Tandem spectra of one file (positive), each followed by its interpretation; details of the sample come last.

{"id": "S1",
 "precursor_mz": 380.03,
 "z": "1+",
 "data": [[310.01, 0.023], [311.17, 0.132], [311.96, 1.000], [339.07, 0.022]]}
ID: Likely inorganic or metal-containing ion. A better scan would help confirm this. RT = 30.4 min Energy setting: 35.

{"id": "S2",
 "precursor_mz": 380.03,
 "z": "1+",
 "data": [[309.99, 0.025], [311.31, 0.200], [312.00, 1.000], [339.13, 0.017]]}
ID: Likely inorganic or metal-containing ion. A better scan would help confirm this. RT = 30.4 min Energy setting: 35.

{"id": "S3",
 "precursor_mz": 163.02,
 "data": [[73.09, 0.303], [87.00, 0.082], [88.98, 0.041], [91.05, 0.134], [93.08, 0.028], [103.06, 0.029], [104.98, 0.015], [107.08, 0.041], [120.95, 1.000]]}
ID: Likely inorganic or metal-containing ion. A better scan would help confirm this. RT = 30.4 min Energy setting: 35.

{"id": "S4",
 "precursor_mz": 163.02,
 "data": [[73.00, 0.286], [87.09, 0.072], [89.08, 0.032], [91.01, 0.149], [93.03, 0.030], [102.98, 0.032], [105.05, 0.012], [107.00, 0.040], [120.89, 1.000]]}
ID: Likely inorganic or metal-containing ion. RT = 30.5 min Energy setting: 35.

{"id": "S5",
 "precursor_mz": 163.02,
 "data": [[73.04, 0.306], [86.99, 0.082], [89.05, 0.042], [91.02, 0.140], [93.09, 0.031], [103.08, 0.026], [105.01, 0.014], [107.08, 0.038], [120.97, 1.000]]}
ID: Likely inorganic or metal-containing ion. A better scan would help confirm this. RT = 30.3 min Energy setting: 35.

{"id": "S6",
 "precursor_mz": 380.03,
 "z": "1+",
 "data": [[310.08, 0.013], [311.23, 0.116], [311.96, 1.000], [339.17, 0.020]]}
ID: Likely inorganic or metal-containing ion. A better scan would help confirm this. RT = 30.3 min Energy setting: 35.

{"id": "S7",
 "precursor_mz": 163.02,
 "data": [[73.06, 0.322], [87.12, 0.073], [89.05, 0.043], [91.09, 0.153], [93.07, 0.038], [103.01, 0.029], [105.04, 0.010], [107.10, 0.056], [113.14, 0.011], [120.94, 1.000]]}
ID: Likely inorganic or metal-containing ion. A better scan would help confirm this. RT = 30.4 min Energy setting: 35.

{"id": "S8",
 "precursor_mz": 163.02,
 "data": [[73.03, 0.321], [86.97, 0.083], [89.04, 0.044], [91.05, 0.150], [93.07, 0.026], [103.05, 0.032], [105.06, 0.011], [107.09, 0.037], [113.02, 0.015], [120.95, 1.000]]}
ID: Likely inorganic or metal-containing ion. A better scan would help confirm this. RT = 30.4 min Energy setting: 35.

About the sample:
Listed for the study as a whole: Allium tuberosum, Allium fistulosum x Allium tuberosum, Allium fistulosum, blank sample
Acquired on: LTQ-FT (Thermo Fisher Scientific)
Sample: tissue: leaf; cultivar: Kinumidori; organism: Allium tuberosum
Project: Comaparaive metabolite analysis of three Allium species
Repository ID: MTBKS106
